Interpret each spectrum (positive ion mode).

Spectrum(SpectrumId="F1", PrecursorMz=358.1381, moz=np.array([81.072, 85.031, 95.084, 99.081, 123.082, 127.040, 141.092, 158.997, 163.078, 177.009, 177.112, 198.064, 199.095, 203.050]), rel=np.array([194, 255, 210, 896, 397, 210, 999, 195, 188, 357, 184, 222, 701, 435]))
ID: By mass alone: 123.082 C8H11O+. tR 100 s.

Spectrum(SpectrumId="F2", PrecursorMz=517.1530, moz=np.array([153.056, 169.049, 185.043, 191.034, 192.040, 201.036, 285.033, 287.044, 347.095, 349.108, 371.166, 381.068, 405.142, 517.153]), rel=np.array([31, 35, 81, 40, 49, 50, 21, 29, 191, 23, 31, 22, 25, 999]), label=["C8H9O3+", "C8H9O4+", "C6H10NaO5+", "C10H7O4+", "C8H9NaO4+•", "C6H10NaO6+", "", "", "C12H20NaO10+ (C8H10O4 lost)", "", "C16H28NaO8+ (C4H2O6 lost)", "C13H17O13+ (C7H13NaO lost)", "C17H25O11+ (C3H5NaO3 lost)", "C20H30NaO14+ (precursor)"])
ID: Likely formula C20H30O14 ([M+Na]+, ion C20H30NaO14+). tR 105 s.

Spectrum(SpectrumId="F3", PrecursorMz=744.2933, moz=np.array([145.050, 165.091, 183.103, 327.145, 385.148, 386.152, 387.150, 419.124, 601.216]), rel=np.array([32, 131, 49, 22, 999, 133, 23, 40, 36]), label=["", "C10H13O2+", "C10H15O3+", "", "", "", "", "", ""])
ID: Ion formula probably C30H50NO20+. tR 152 s.

Spectrum(SpectrumId="F4", PrecursorMz=521.2714, moz=np.array([136.077, 163.057, 203.055, 258.107, 337.109, 368.175, 519.256, 521.273]), rel=np.array([164, 31, 39, 37, 35, 64, 34, 999]), label=["C8H10NO+", "", "C8H11O6+", "", "", "", "", "C23H41N2O11+ (precursor)"])
ID: Ion formula probably C23H41N2O11+. This ion alone may not settle the call. tR 282 s.

Spectrum(SpectrumId="F5", PrecursorMz=495.2429, moz=np.array([71.051, 83.049, 85.029, 93.070, 111.044, 121.102, 129.055, 139.112, 147.065, 151.110, 167.107, 168.110, 313.163, 495.238]), rel=np.array([66, 48, 301, 60, 111, 357, 383, 167, 245, 51, 999, 107, 162, 70]), label=["", "C5H7O+", "C4H5O2+", "C7H9+", "C6H7O2+", "C9H13+", "C6H9O3+", "C9H15O+", "C6H11O4+", "", "C10H15O2+", "", "", ""])
ID: Ion formula probably C22H39O12+. A better scan would help confirm this. tR 221 s.

Spectrum(SpectrumId="F6", PrecursorMz=554.3486, moz=np.array([88.042, 155.013, 173.024, 184.075, 270.313, 295.298, 369.339, 370.343, 371.341, 382.336, 383.339, 449.302, 551.505, 552.505]), rel=np.array([67, 131, 147, 192, 41, 51, 999, 268, 37, 128, 65, 41, 65, 50]), label=["", "", "", "", "", "C20H39O+", "C23H45O3+ (C3H8NO6P lost)", "", "", "", "", "C23H46O6P+ (C3H7NO3 lost)", "", ""])
ID: Probably LPS 20:0, C26H52NO9P, as [M+H]+. tR 495 s.

Spectrum(SpectrumId="F7", PrecursorMz=361.1474, moz=np.array([85.028, 105.037, 127.037, 140.047, 155.072, 177.006, 181.045, 199.065, 199.095, 203.052, 204.055, 233.068, 293.091, 361.147]), rel=np.array([31, 29, 45, 46, 23, 30, 24, 64, 218, 206, 22, 26, 22, 999]), label=["C4H5O2+", "", "C4H8NaO3+", "C7H8O3+•", "", "", "", "", "C8H16NaO4+ (C6H10O5 lost)", "C6H12NaO6+ (C8H14O3 lost)", "", "", "", "C14H26NaO9+ (precursor)"])
ID: Ion formula probably C14H26NaO9+. tR 99 s.

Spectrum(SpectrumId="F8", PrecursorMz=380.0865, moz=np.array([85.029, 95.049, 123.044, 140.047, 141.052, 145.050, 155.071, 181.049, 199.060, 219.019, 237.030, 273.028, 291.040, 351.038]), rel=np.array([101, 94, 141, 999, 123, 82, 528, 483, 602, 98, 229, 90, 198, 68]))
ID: By mass alone: 85.029 C4H5O2+. Tentative formulas, best first: C12H19N3O9P+ (score 0.13, explains 94%). tR 118 s.

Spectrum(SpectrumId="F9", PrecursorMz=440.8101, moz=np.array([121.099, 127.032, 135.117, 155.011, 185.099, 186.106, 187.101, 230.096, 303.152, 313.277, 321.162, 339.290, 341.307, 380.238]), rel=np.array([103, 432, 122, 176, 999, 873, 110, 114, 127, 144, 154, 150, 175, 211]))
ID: By mass alone: 135.117 C10H15+. tR 496 s.

Spectrum(SpectrumId="F10", PrecursorMz=531.2055, moz=np.array([85.029, 107.087, 129.053, 135.111, 140.068, 225.113, 239.166, 369.147, 371.166, 385.148, 493.154, 528.283, 529.185, 531.206]), rel=np.array([30, 14, 14, 13, 26, 13, 16, 16, 25, 53, 15, 14, 22, 999]), label=["C4H5O2+", "C8H11+", "C4H10NaO3+", "", "", "C12H17O4+", "C14H23O3+", "", "C16H28NaO8+ (C6H8O5 lost)", "C16H26NaO9+ (C6H10O4 lost)", "", "", "", "C22H36NaO13+ (precursor)"])
ID: Ion formula probably C22H36NaO13+. tR 192 s.

Spectrum(SpectrumId="F11", PrecursorMz=547.1638, moz=np.array([169.050, 221.042, 222.048, 223.055, 282.067, 353.084, 354.093, 369.080, 369.112, 384.104, 385.111, 386.112, 387.116, 547.164]), rel=np.array([17, 420, 117, 43, 23, 23, 18, 25, 25, 119, 724, 117, 31, 999]), label=["", "C9H10NaO5+", "", "", "", "", "", "", "", "C15H21NaO10+•", "C15H22NaO10+ (C6H10O5 lost)", "", "", "C21H32NaO15+ (precursor)"])
ID: Likely formula C21H32O15 ([M+Na]+, ion C21H32NaO15+). tR 128 s.
Ranked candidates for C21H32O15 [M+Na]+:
  COc1cc(OC2OC(CO)C(O)C(O)C2O)c(OC)c(OC)c1OC1OC(CO)C(O)C(O)C1O (in silico): 0.05
  COc1cc(OC)c(OC2OC(CO)C(O)C(O)C2O)c(OC)c1OC1OC(CO)C(O)C(O)C1O (in silico): 0.05
  COc1cc(OC2OC(CO)C(O)C(O)C2O)c(OC2OC(CO)C(O)C(O)C2O)c(OC)c1OC (in silico): 0.03
  none of these: 0.87

Spectrum(SpectrumId="F12", PrecursorMz=307.2282, moz=np.array([91.056, 117.070, 119.086, 131.086, 133.101, 137.095, 145.101, 159.119, 165.089, 187.112, 191.108, 229.195, 247.207, 275.202]), rel=np.array([212, 500, 632, 850, 250, 216, 999, 559, 216, 236, 271, 451, 532, 192]), label=["C7H7+", "C9H9+ (C10H22O3 lost)", "C9H11+ (C10H20O3 lost)", "C10H11+ (C9H20O3 lost)", "C10H13+ (C9H18O3 lost)", "C9H13O+ (C10H18O2 lost)", "C11H13+ (C8H18O3 lost)", "", "", "", "C12H15O2+ (C7H16O lost)", "C17H25+ (C2H6O3 lost)", "C17H27O+ (C2H4O2 lost)", "C18H27O2+ (CH4O lost)"])
ID: Ion formula probably C19H31O3+. tR 446 s.

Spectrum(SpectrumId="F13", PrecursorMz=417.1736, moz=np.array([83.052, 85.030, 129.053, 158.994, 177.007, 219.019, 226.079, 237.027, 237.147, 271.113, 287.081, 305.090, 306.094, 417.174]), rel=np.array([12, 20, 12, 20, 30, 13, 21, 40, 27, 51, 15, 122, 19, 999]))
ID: Ion formula probably C17H30NaO10+. This ion alone may not settle the call. tR 189 s.

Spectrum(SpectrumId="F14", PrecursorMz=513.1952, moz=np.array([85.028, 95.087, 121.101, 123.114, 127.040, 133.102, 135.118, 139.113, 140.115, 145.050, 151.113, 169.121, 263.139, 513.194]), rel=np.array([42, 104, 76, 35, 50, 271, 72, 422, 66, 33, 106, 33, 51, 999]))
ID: By mass alone: 151.113 C10H15O+, 139.113 C9H15O+, 135.118 C10H15+, 133.102 C10H13+, 121.101 C9H13+, 95.087 C7H11+. Tentative formulas, best first: C22H34NaO12+ (score 0.39, explains 93%). tR 168 s.

Spectrum(SpectrumId="F15", PrecursorMz=497.2595, moz=np.array([71.050, 85.030, 93.070, 111.045, 123.117, 127.041, 129.055, 135.116, 145.048, 147.065, 151.111, 153.128, 159.065, 171.137]), rel=np.array([202, 727, 232, 151, 158, 219, 999, 297, 232, 612, 277, 134, 175, 133]), label=["C4H7O+", "C4H5O2+", "C7H9+", "C6H7O2+", "C9H15+", "C6H7O3+", "C6H9O3+", "C10H15+", "", "C6H11O4+", "C10H15O+", "C10H17O+", "C7H11O4+", "C10H19O2+"])
ID: Ion formula probably C22H41O12+. tR 190 s.

Spectrum(SpectrumId="F16", PrecursorMz=525.2199, moz=np.array([85.029, 107.049, 109.027, 109.100, 127.039, 137.096, 140.069, 145.049, 147.084, 163.059, 165.092, 166.097, 263.139, 275.098]), rel=np.array([500, 101, 112, 196, 623, 211, 93, 918, 86, 328, 999, 142, 115, 103]), label=["C4H5O2+", "C7H7O+", "", "", "C6H7O3+", "C9H13O+", "", "C6H9O4+", "", "C6H11O5+", "C10H13O2+", "", "", "C8H19O10+"])
ID: Ion formula probably C22H37O14+. tR 174 s.

Spectrum(SpectrumId="F17", PrecursorMz=441.1971, moz=np.array([69.071, 71.051, 85.029, 97.065, 99.043, 111.044, 115.076, 116.079, 127.039, 129.054, 130.058, 133.086, 145.051, 147.065]), rel=np.array([53, 41, 186, 110, 24, 88, 999, 58, 26, 275, 33, 141, 38, 151]), label=["", "", "C4H5O2+", "C6H9O+", "", "C6H7O2+", "C6H11O2+", "", "", "C6H9O3+", "", "C6H13O3+", "", "C6H11O4+"])
ID: Likely formula C18H32O12 ([M+H]+, ion C18H33O12+). tR 125 s.

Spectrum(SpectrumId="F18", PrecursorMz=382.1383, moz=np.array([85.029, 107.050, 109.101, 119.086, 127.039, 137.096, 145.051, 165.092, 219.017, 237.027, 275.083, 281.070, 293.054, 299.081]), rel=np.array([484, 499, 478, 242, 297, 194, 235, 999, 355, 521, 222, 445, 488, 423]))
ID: By mass alone: 119.086 C9H11+, 107.050 C7H7O+, 85.029 C4H5O2+. Tentative formulas, best first: C13H25N3O8P+ (score 0.17, explains 89%). tR 151 s.

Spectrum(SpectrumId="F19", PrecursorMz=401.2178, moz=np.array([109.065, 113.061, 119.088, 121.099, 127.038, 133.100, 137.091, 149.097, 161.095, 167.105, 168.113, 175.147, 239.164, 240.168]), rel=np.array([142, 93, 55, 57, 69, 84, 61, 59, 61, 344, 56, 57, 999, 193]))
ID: Precursor loses C6H10O5 to 239.164. tR 138 s.

Spectrum(SpectrumId="F20", PrecursorMz=395.1916, moz=np.array([71.051, 85.030, 111.045, 111.081, 127.039, 129.055, 145.049, 147.065, 153.091, 163.061, 179.107, 195.103, 197.118, 213.113]), rel=np.array([225, 999, 156, 140, 226, 889, 271, 855, 170, 159, 300, 329, 175, 167]), label=["", "C4H5O2+", "C6H7O2+", "C7H11O+", "C6H7O3+", "C6H9O3+", "C6H9O4+", "C6H11O4+", "C9H13O2+", "C6H11O5+", "C11H15O2+", "C11H15O3+", "C11H17O3+ (C6H14O7 lost)", "C11H17O4+ (C6H14O6 lost)"])
ID: Likely formula C17H30O10 ([M+H]+, ion C17H31O10+). tR 188 s.
Ranked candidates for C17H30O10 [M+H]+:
  C=C(C)CCOC1OC(COC2OC(C)C(O)C(O)C2O)C(O)C(O)C1O (in silico): 0.10
  C=C(C)CCOC1OC(CO)C(OC2OC(C)C(O)C(O)C2O)C(O)C1O: 0.09
  C=C(C)CCOC1OC(CO)C(O)C(O)C1OC1OC(C)C(O)C(O)C1O (in silico): 0.05
  none of these: 0.76

Spectrum(SpectrumId="F21", PrecursorMz=275.1997, moz=np.array([107.086, 115.055, 117.070, 131.087, 135.044, 136.048, 143.049, 145.064, 159.044, 171.043, 172.047, 173.056, 201.054, 202.058]), rel=np.array([75, 359, 69, 157, 999, 179, 270, 76, 143, 210, 76, 120, 613, 152]), label=["C8H11+ (C10H16O2 lost)", "C9H7+ (C9H20O2 lost)", "C9H9+ (C9H18O2 lost)", "C10H11+ (C8H16O2 lost)", "C8H7O2+ (C10H20 lost)", "", "C10H7O+ (C8H20O lost)", "", "", "", "", "", "", ""])
ID: Ion formula probably C18H27O2+. A better scan would help confirm this. tR 356 s.

Spectrum(SpectrumId="F22", PrecursorMz=309.2443, moz=np.array([79.056, 81.070, 93.071, 95.051, 95.086, 105.070, 107.084, 119.083, 123.081, 124.081, 133.062, 133.101, 135.116, 151.076]), rel=np.array([50, 57, 53, 47, 106, 234, 75, 67, 999, 87, 73, 63, 59, 185]), label=["", "C6H9+", "C7H9+", "", "C7H11+", "C8H9+", "", "", "C8H11O+ (C11H22O2 lost)", "", "", "C10H13+ (C9H20O3 lost)", "C10H15+ (C9H18O3 lost)", "C9H11O2+ (C10H22O lost)"])
ID: Ion formula probably C19H33O3+. tR 420 s.

Spectrum(SpectrumId="F23", PrecursorMz=477.2332, moz=np.array([81.072, 83.050, 85.030, 93.070, 95.085, 111.045, 123.117, 124.120, 127.039, 129.055, 133.101, 135.118, 147.064, 151.113]), rel=np.array([50, 52, 308, 999, 82, 54, 496, 50, 112, 366, 67, 65, 157, 392]), label=["", "C5H7O+", "C4H5O2+", "C7H9+", "C7H11+", "C6H7O2+", "C9H15+", "", "C6H7O3+", "C6H9O3+", "C10H13+", "C10H15+", "", "C10H15O+"])
ID: Ion formula probably C22H37O11+. tR 182 s.

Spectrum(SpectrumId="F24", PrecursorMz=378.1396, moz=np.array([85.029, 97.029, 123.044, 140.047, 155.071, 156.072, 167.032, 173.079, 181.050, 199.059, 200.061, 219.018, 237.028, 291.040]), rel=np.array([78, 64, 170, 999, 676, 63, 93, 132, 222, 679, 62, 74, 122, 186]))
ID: By mass alone: 97.029 C5H5O2+, 85.029 C4H5O2+. tR 66 s.

Spectrum(SpectrumId="F25", PrecursorMz=373.1839, moz=np.array([185.042, 203.054, 211.131, 373.184]), rel=np.array([197, 368, 230, 999]), label=["C6H10NaO5+ (C10H20O3 lost)", "", "C10H20NaO3+ (C6H10O5 lost)", "C16H30NaO8+ (precursor)"])
ID: Likely formula C16H30O8 ([M+Na]+, ion C16H30NaO8+). tR 295 s.
Ranked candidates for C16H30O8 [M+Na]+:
  CC(CO)C1CCC(C)C(O)(OC2OC(CO)C(O)C(O)C2O)C1: 0.07
  CC(CCCCCCCC(=O)O)OC1OC(CO)C(O)C(O)C1O (in silico): 0.05
  CCCCCCCC(CC(=O)O)OC1OC(CO)C(O)C(O)C1O (in silico): 0.03
  none of these: 0.85

Spectrum(SpectrumId="F26", PrecursorMz=363.1653, moz=np.array([79.055, 85.029, 107.049, 108.053, 109.102, 110.103, 119.086, 123.045, 127.039, 137.096, 147.081, 165.091, 166.094, 183.102]), rel=np.array([181, 32, 598, 44, 531, 33, 81, 117, 42, 216, 69, 999, 124, 95]), label=["C6H7+", "", "C7H7O+", "", "C8H13+", "", "C9H11+", "C7H7O2+", "C6H7O3+", "C9H13O+", "C10H11O+", "C10H13O2+ (C6H14O7 lost)", "", "C10H15O3+ (C6H12O6 lost)"])
ID: Likely formula C16H26O9 ([M+H]+, ion C16H27O9+). tR 148 s.

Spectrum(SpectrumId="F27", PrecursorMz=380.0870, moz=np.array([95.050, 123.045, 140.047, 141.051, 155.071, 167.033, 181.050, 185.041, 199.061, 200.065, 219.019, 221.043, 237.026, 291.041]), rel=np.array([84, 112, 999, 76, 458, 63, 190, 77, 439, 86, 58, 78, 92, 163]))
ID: By mass alone: 95.050 C6H7O+. Tentative formulas, best first: C15H20NNaO7P+ (score 0.16, explains 94%). tR 66 s.

Spectrum(SpectrumId="F28", PrecursorMz=548.3003, moz=np.array([81.072, 95.088, 109.102, 119.085, 121.103, 135.119, 173.014, 184.074, 205.199, 271.242, 363.290, 364.299, 545.373, 546.374]), rel=np.array([98, 62, 79, 76, 86, 107, 59, 66, 60, 69, 999, 175, 215, 65]), label=["", "", "C8H13+", "C9H11+", "", "", "", "C5H15NO4P+", "", "C20H31+", "C23H39O3+ (C3H8NO6P lost)", "C19H43NO3P+ (C7H4O6 lost)", "", ""])
ID: A weak lead: LPS 20:3, C26H46NO9P, [M+H]+. tR 414 s.

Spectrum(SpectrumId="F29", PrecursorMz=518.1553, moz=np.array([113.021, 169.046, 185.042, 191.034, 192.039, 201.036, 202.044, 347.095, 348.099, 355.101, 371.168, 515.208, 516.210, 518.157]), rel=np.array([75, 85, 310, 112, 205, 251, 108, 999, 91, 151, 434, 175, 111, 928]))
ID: Likely formula C20H30O14 ([M+Na]+, ion C20H30NaO14+). The selected precursor is its M+1 isotope peak. tR 108 s.

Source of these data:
Source given for the study: food metagenome
Instrument: maXis
Study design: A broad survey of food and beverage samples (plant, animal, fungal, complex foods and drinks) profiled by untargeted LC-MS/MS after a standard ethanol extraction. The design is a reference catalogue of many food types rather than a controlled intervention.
Material: Pine_nuts_Pignolias
Setting: solid material, frozen
Food category: food_source_plant
Method: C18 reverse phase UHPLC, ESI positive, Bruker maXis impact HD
Extract: ethanol-water (19:1)
Dataset: GFOP - Food - Beverage - Data set 1
Tags: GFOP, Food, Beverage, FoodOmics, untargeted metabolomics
